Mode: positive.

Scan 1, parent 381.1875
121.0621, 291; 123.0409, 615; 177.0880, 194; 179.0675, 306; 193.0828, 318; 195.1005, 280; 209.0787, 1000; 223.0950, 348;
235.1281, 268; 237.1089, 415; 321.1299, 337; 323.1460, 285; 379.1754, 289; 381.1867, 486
Ion C18H30NaO7+, likely [M+Na]+ of C18H30O7; structure open. A better scan would help confirm this. Confidence 0.90. RT = 12.9 min

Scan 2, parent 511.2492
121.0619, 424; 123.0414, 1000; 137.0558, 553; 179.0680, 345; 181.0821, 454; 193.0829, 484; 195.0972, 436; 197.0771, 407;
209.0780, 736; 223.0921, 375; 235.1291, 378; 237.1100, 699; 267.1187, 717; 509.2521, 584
Best ion formula, uncertain: C22H35N6O8+. This spectrum alone may not be enough to confirm it. Confidence 0.59. RT = 13.0 min

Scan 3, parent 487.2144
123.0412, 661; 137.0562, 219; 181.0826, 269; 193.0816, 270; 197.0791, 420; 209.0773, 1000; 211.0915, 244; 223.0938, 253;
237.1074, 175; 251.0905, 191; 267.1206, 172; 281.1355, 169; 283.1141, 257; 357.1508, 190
Ranked ion formulas (unconfirmed): C21H36NaO11+, score 0.23. RT = 12.8 min

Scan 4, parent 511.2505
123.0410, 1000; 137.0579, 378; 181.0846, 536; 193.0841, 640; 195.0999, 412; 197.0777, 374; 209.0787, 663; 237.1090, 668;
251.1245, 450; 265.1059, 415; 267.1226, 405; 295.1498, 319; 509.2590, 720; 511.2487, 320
Best ion formula, uncertain: C22H35N6O8+. This spectrum alone may not be enough to confirm it. Confidence 0.65. RT = 13.1 min.
Ranked candidates for C22H34N6O8 [M+H]+: CC(NC(=O)C1CCCN1C(=O)CNC(=O)C1CC(O)CN1C(=O)C1CCCN1C(=O)CN)C(=O)O: 39%; none of these: 61%

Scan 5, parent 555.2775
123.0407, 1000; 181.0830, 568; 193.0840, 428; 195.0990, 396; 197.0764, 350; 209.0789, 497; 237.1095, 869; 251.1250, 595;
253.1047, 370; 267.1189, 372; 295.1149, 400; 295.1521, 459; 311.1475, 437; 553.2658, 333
Ranked ion formulas (unconfirmed): C26H44NaO11+, score 0.17. RT = 12.9 min

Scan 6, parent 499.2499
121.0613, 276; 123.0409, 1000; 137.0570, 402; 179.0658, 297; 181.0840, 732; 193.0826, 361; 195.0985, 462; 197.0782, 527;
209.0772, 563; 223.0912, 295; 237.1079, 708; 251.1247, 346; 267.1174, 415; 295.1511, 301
Best ion formula, uncertain: C23H40NaO10+. This ion alone may not settle the call. Confidence 0.59. RT = 12.9 min

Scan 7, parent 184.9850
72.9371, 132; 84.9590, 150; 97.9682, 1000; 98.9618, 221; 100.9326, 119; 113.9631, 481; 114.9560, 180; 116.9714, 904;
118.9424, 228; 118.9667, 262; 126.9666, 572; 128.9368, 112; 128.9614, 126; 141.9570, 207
Likely inorganic or metal-containing ion. Confidence 0.80. RT = 13.3 min

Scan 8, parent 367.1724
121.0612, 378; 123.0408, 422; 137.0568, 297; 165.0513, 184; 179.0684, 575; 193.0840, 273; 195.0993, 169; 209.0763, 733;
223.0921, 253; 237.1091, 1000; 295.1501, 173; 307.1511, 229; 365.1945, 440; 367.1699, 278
Neutral losses: C2H4O2 to 307.1511. Best ion formula, uncertain: C17H28NaO7+. This ion alone may not settle the call. Confidence 0.60. RT = 12.9 min

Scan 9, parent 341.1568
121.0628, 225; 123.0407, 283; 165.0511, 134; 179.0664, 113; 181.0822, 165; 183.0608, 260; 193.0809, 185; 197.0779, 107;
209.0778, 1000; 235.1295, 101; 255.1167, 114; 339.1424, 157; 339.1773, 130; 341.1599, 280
Best ion formula, uncertain: C15H26NaO7+. This ion alone may not settle the call. Confidence 0.85. RT = 12.7 min

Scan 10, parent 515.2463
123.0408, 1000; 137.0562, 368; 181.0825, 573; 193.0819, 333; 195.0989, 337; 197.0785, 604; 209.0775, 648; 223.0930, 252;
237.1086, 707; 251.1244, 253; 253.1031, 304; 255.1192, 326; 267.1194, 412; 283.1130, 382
Best ion formula, uncertain: C21H35N6O9+. This spectrum alone may not be enough to confirm it. Confidence 0.71. RT = 13.0 min

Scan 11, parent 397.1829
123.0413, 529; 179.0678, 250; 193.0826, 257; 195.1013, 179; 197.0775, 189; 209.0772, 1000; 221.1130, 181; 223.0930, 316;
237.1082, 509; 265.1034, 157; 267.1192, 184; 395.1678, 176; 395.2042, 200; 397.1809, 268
Ion C18H30NaO8+, likely [M+Na]+ of C18H30O8; structure open. A better scan would help confirm this. Confidence 0.84. RT = 12.8 min

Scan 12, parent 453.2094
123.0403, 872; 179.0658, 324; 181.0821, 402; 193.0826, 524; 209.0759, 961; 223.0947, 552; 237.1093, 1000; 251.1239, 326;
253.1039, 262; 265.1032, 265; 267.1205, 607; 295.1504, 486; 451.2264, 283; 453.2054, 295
Ion C21H34NaO9+, likely [M+Na]+ of C21H34O9; structure open. Confidence 0.76. RT = 13.0 min

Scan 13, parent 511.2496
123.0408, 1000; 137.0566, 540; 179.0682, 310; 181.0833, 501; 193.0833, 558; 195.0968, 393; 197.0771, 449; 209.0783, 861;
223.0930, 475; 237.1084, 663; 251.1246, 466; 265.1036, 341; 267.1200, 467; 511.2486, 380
Best ion formula, uncertain: C22H35N6O8+. This spectrum alone may not be enough to confirm it. Confidence 0.68. RT = 12.9 min.
Ranked candidates for C22H34N6O8 [M+H]+: CC(NC(=O)C1CCCN1C(=O)CNC(=O)C1CC(O)CN1C(=O)C1CCCN1C(=O)CN)C(=O)O: 45%; none of these: 55%

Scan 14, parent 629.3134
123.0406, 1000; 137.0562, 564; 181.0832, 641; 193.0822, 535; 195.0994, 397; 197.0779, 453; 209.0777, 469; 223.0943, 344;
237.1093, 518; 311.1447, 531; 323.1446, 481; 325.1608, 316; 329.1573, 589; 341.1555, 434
Ranked ion formulas (unconfirmed): C29H50NaO13+, score 0.14. RT = 12.7 min

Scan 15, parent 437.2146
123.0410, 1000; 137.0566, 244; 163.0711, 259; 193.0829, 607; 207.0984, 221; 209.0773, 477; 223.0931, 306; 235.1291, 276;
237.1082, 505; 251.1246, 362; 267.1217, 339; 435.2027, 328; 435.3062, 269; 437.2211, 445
Ion C21H34NaO8+, likely [M+Na]+ of C21H34O8; structure open. A better scan would help confirm this. Confidence 0.80. RT = 13.1 min

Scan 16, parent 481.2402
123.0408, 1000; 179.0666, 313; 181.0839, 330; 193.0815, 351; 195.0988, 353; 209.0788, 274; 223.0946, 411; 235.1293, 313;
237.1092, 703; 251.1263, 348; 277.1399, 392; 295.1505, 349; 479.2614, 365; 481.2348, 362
Ion C23H38NaO9+, likely [M+Na]+ of C23H38O9; structure open. A better scan would help confirm this. Confidence 0.75. RT = 12.9 min

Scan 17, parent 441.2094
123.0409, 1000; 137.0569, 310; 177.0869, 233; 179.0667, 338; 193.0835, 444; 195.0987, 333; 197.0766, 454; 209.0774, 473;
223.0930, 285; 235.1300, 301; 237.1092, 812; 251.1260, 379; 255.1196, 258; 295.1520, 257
Neutral losses: C6H10O4 to 295.1520. Ranked ion formulas (unconfirmed): C20H34NaO9+, score 0.18. RT = 12.8 min

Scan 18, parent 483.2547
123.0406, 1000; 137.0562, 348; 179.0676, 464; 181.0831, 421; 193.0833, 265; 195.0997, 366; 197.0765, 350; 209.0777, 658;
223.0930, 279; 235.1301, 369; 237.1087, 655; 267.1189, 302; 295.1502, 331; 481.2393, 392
No confident match or formula. RT = 12.7 min

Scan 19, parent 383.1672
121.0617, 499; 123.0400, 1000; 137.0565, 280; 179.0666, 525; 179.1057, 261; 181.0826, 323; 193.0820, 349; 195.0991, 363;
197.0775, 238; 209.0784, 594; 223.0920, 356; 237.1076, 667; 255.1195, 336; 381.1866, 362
Ion C17H28NaO8+, likely [M+Na]+ of C17H28O8; structure open. Confidence 0.88. RT = 13.0 min

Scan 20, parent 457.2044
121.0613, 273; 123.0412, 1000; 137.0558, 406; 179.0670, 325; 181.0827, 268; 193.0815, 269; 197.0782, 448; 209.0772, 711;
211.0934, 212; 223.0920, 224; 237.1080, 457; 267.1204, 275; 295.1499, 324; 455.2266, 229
Neutral losses: C6H10O5 to 295.1499. Ion C20H34NaO10+, likely [M+Na]+ of C20H34O10; structure open. Confidence 0.83. RT = 12.9 min

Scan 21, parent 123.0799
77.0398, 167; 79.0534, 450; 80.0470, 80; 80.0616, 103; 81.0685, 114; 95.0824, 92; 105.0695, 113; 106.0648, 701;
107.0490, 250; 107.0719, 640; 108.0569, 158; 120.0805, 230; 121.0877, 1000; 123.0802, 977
Neutral losses: H2O to 105.0695, C2H2O to 81.0685. Small ions: 107.0490 C7H7O+, 105.0695 C8H9+, 79.0534 C6H7+. RT = 13.2 min

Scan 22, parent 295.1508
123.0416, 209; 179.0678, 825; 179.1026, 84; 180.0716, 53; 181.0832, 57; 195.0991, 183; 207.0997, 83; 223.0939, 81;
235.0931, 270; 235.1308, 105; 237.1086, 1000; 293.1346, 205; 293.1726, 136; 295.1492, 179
Best ion formula, uncertain: C14H24NaO5+. Confidence 0.80. RT = 12.8 min.
Ranked candidates for C14H24O5 [M+Na]+: 1,2-bis[(4S)-2,2-dimethyl-1,3-dioxolan-4-yl]but-3-en-2-ol, C=CC(O)(CC1COC(C)(C)O1)C1COC(C)(C)O1: 16%; none of these: 84%

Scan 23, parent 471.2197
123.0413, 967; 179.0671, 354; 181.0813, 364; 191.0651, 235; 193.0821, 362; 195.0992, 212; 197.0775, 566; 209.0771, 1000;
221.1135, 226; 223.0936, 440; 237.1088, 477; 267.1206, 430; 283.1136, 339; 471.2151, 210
Best ion formula, uncertain: C21H36NaO10+. This ion alone may not settle the call. Confidence 0.69. RT = 13.0 min

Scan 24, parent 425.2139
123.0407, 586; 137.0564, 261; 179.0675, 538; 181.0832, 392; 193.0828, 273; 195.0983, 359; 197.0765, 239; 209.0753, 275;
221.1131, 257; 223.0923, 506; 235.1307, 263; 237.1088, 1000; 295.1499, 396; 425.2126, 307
Ion C20H34NaO8+, likely [M+Na]+ of C20H34O8; structure open. Confidence 0.89. RT = 12.9 min

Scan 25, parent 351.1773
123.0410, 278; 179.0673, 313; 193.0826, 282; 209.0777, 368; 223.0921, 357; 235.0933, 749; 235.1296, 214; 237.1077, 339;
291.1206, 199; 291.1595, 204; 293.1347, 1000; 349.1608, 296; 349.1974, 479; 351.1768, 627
Ion C17H28NaO6+, likely [M+Na]+ of C17H28O6; structure open. Confidence 0.82. RT = 12.7 min

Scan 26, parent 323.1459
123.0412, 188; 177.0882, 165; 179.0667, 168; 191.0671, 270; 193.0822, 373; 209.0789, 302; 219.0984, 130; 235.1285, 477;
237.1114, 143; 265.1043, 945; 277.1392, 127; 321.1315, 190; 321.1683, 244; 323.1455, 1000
Neutral losses: CH2O2 to 277.1392, C6H10O4 to 177.0882. Ion C15H24NaO6+, likely [M+Na]+ of C15H24O6; structure open. Confidence 0.85. RT = 12.7 min

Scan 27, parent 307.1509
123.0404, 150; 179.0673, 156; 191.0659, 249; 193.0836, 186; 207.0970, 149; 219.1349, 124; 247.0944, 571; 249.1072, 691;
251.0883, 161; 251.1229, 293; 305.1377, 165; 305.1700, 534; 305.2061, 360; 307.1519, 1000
Neutral losses: C4H8 to 251.0883. Best ion formula, uncertain: C15H24NaO5+. Confidence 0.76. RT = 12.9 min

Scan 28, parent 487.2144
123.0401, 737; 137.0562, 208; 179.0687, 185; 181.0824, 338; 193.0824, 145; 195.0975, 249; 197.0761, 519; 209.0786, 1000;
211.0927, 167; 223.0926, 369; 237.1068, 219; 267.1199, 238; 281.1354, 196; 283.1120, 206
Ranked ion formulas (unconfirmed): C21H36NaO11+, score 0.12. RT = 13.0 min

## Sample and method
Source given for the study: food metagenome
Mass spectrometer: maXis
Preparation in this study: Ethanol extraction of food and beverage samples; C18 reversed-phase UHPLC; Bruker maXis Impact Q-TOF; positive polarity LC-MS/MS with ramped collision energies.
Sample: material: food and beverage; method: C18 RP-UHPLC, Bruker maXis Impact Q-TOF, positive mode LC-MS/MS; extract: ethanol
Project: Global Foodomics dataset 3500
